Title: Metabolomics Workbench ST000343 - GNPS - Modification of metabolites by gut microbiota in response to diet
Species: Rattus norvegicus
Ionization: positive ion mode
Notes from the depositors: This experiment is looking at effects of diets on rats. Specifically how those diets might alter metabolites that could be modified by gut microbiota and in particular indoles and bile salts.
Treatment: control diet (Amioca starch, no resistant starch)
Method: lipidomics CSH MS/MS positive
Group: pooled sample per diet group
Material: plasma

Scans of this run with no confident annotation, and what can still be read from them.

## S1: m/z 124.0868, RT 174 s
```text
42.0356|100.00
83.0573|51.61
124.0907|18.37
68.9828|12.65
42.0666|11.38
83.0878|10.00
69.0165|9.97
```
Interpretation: The ion is C6H10N3+. A better scan would help confirm this. Some main peaks are unassigned, so the spectrum may be mixed.

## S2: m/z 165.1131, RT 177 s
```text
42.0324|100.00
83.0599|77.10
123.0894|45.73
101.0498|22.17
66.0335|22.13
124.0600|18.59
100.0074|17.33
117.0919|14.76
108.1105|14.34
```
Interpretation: Best ion formula, uncertain: C8H13N4+. Another ion of the same compound would help confirm this.

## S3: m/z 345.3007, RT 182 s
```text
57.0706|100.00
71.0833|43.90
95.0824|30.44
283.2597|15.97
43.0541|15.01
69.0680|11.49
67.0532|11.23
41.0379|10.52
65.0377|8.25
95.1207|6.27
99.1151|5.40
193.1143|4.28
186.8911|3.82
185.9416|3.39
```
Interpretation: A weak lead: MG 17:0, C20H40O4, [M+H]+.
Annotated peaks: 67.0532: C5H7+ | 65.0377: C5H5+ | 57.0706: C4H9+ | 43.0541: C3H7+ | 41.0379: C3H5+
